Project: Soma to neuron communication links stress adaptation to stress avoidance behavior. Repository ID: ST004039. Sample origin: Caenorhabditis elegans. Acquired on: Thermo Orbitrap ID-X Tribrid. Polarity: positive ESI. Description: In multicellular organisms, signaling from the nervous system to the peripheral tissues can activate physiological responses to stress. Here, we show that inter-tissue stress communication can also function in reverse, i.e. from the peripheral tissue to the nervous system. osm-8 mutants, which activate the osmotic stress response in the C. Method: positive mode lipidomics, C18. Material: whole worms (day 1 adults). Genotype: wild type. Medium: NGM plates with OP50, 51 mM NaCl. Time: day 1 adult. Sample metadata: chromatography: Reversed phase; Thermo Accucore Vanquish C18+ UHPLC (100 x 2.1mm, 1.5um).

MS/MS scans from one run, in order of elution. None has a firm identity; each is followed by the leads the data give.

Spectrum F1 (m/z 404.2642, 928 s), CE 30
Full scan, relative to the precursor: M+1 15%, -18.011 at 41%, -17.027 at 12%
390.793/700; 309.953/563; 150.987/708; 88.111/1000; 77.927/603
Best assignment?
Tentative composition C20H38NO7+. Another ion of the same compound would help confirm this. Some main peaks are unassigned, so the spectrum may be mixed.

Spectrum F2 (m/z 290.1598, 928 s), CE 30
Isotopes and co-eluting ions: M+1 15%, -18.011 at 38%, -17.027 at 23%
227.126/367 <C12H19O4+ (CH5NO2 lost)>; 196.248/370; 169.086/1000 <C9H13O3+ (C4H11NO3 lost)>; 127.912/337; 127.075/516 <C7H11O2+ (C6H13NO4 lost)>
Annotation?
Tentative composition C13H24NO6+.
Ranked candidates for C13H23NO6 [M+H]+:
0.28 diethyl 2-[(2S)-4-methyl-1-nitropentan-2-yl]propanedioate, CCOC(=O)C(C(=O)OCC)C(CC(C)C)C[N+](=O)[O-]
0.72 not listed

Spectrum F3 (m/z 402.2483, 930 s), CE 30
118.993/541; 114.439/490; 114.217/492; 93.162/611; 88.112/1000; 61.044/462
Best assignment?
Tentative composition C20H36NO7+. A better scan would help confirm this. Some main peaks are unassigned, so the spectrum may be mixed. The spectrum may be mixed.

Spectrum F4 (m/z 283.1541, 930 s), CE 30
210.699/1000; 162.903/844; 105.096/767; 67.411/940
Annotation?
Tentative composition C15H23O5+. Another ion of the same compound would help confirm this. Some main peaks are unassigned, so the spectrum may be mixed. The spectrum may be mixed.

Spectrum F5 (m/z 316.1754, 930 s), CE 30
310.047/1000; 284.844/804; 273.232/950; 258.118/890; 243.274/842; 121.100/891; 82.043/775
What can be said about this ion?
Tentative composition C15H26NO6+. A better scan would help confirm this. Some main peaks are unassigned, so the spectrum may be mixed. The spectrum may be mixed.

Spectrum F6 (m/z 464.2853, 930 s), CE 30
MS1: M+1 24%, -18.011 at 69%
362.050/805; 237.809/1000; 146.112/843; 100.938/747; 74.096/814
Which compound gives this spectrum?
Tentative composition C22H42NO9+. Another ion of the same compound would help confirm this. Some main peaks are unassigned, so the spectrum may be mixed.

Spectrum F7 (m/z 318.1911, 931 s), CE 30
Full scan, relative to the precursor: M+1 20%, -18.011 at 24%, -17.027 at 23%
101.538/517; 101.059/624 <C5H9O2+>; 99.044/1000 <C5H7O2+>; 97.064/909 <C6H9O+>; 77.841/458
Identity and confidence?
Tentative composition C15H28NO6+.

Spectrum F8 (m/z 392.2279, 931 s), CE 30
340.337/38; 168.037/57; 167.034/79 <C8H7O4+>; 150.027/492; 149.023/1000 <C8H5O3+>; 113.060/40; 105.878/36; 101.060/54 <C5H9O2+>; 99.043/38; 88.112/53; 71.086/153 <C5H11+>; 57.070/116 <C4H9+>
What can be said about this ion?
Tentative composition C18H34NO8+. This spectrum alone may not be enough to confirm it. The spectrum may be mixed.

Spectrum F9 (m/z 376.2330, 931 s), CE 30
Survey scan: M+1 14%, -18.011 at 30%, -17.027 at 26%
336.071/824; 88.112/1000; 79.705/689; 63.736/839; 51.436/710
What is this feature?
Tentative composition C18H34NO7+. A better scan would help confirm this. Some main peaks are unassigned, so the spectrum may be mixed.

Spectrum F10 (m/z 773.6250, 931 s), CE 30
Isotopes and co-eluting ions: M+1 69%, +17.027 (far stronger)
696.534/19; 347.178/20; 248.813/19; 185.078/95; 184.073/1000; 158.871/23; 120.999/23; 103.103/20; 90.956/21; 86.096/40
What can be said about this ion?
A weak lead: PC O-36:2, C44H86NO7P, [M+H]+. The selected precursor is its M+1 isotope peak.

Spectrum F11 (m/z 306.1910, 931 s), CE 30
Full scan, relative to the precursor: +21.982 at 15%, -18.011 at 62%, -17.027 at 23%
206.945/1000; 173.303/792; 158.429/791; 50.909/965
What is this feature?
Tentative composition C14H28NO6+. Another ion of the same compound would help confirm this. Some main peaks are unassigned, so the spectrum may be mixed.

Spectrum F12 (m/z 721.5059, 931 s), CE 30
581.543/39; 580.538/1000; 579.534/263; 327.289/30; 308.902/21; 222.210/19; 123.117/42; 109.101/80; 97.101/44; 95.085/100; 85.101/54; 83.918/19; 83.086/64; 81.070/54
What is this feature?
Small ions: 109.101 C8H13+, 95.085 C7H11+, 85.101 C6H13+, 83.086 C6H11+, 81.070 C6H9+. No formula scored well. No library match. The spectrum may be mixed.

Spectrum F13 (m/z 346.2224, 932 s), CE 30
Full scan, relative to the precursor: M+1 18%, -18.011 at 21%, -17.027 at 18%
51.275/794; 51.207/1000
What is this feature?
Tentative composition C17H32NO6+. A better scan would help confirm this. Some main peaks are unassigned, so the spectrum may be mixed.

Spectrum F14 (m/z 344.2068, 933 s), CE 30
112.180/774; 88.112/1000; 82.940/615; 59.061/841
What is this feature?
Tentative composition C17H30NO6+. Another ion of the same compound would help confirm this. Some main peaks are unassigned, so the spectrum may be mixed. The spectrum may be mixed.

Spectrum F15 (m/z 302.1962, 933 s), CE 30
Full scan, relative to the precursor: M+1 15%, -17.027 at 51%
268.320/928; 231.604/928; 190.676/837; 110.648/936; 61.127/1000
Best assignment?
Tentative composition C15H28NO5+. A better scan would help confirm this. Some main peaks are unassigned, so the spectrum may be mixed.

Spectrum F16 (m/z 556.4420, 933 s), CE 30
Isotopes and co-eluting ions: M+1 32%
133.086/551 <C6H13O3+>; 131.030/199; 130.061/206; 104.026/190 <C7H4O+•>; 89.059/1000 <C4H9O2+>; 72.951/245
Identity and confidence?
Ion C28H62NO9+, likely [M+NH4]+ of C28H58O9; structure open. Class: Organooxygen compounds.
Ranked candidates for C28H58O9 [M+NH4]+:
0.49 Octaethylene glycol monododecyl ether, CCCCCCCCCCCCOCCOCCOCCOCCOCCOCCOCCOCCO
0.05 CCCCCCOCCOCCOCCOCCOCCOCCOCCOCCOCCCCCC
0.04 CCCCCCCOCCOCCOCCOCCOCCOCCOCCOCCOCCCCC
0.42 not listed

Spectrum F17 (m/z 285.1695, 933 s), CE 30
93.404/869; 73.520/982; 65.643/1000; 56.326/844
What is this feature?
Ion formula C15H25O5+; adduct and structure open. Another ion of the same compound would help confirm this. Some main peaks are unassigned, so the spectrum may be mixed. The spectrum may be mixed.

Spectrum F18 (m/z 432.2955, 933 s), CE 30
129.834/272; 102.127/273 <C6H16N+>; 88.112/1000 <C5H14N+>; 78.970/236
Which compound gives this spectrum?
Tentative composition C22H42NO7+. A better scan would help confirm this. The spectrum may be mixed.

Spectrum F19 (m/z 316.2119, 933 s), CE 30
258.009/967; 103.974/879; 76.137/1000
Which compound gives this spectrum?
Tentative composition C16H30NO5+. A better scan would help confirm this. Some main peaks are unassigned, so the spectrum may be mixed. The spectrum may be mixed.

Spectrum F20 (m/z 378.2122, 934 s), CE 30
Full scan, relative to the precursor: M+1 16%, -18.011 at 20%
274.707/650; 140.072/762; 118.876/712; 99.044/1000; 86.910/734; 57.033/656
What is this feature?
Ion formula C17H32NO8+; adduct and structure open. A better scan would help confirm this.

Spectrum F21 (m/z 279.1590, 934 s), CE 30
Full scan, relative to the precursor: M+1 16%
202.663/97; 149.023/1000 <C8H5O3+ (C8H18O lost)>; 139.952/84; 66.975/97; 51.376/97
What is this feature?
Ion formula C16H23O4+; adduct and structure open. Class: Benzene and substituted derivatives.
Ranked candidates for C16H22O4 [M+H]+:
0.34 Dibutyl phthalate, CCCCOC(=O)c1ccccc1C(=O)OCCCC
0.05 Octyl hydrogen phthalate, CCCCCCCCOC(=O)c1ccccc1C(=O)O
0.04 Diisobutyl phthalate, CC(C)COC(=O)c1ccccc1C(=O)OCC(C)C
0.57 not listed

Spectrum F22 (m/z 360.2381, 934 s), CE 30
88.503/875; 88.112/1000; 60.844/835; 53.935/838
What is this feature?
Ion formula C18H34NO6+; adduct and structure open. A better scan would help confirm this. Some main peaks are unassigned, so the spectrum may be mixed. The spectrum may be mixed.
